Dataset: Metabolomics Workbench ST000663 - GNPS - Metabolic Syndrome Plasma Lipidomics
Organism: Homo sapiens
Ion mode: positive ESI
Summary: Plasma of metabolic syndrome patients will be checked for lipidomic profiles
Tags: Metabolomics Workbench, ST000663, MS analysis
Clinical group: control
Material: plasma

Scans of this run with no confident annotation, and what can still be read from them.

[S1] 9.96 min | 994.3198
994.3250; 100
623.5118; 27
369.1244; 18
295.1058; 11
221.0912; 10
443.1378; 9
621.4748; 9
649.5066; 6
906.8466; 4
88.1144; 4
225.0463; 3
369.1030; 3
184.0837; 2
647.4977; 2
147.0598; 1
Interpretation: Reads as siloxane background ion. A better scan would help confirm this.

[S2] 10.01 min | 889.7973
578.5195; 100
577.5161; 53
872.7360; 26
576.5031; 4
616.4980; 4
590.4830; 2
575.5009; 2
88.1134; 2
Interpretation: Tentative composition C56H106NO6+. The selected precursor is its M+1 isotope peak.

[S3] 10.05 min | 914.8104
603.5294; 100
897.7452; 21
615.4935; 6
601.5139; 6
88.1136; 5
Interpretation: Tentative composition C58H108NO6+. This spectrum alone may not be enough to confirm it.

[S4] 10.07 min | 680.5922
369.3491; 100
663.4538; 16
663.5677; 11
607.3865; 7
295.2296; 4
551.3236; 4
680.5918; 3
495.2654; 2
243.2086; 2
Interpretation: Losses from the precursor: NH3 to 663.5677. [M+NH4]+ of C45H74O3; a weak lead is CCCc1oc(CCCCCCCCC(=O)OC2CCC3(C)C(=CCC4C3CCC3(C)C(C(C)CCCC(C)C)CCC43)C2)c(C)c1C or something close to it. Likely class: Steroids and steroid derivatives.

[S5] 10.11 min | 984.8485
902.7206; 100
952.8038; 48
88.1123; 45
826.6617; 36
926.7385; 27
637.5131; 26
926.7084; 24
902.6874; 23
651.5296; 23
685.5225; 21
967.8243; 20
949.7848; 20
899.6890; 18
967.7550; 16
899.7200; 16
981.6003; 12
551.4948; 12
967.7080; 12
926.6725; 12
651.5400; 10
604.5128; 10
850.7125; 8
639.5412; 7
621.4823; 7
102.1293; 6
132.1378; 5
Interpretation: Losses from the precursor: NH3 to 967.8243. Tentative composition C60H115NNaO7+. This ion alone may not settle the call.

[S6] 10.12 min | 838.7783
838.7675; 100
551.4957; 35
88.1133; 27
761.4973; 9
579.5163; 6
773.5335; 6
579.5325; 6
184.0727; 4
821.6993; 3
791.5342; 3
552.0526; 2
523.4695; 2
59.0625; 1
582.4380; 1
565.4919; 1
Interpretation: Ion formula C52H104NO6+; adduct and structure open. A better scan would help confirm this.

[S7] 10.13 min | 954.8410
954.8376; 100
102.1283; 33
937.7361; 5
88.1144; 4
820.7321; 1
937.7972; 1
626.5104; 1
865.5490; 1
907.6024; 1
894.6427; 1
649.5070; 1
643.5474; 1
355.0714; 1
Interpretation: Tentative composition C61H110NO6+. The selected precursor is its M+2 isotope peak.

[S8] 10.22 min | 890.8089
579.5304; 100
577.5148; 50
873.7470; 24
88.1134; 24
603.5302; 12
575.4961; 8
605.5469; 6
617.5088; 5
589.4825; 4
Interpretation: Ion formula C56H108NO6+; adduct and structure open. A better scan would help confirm this.
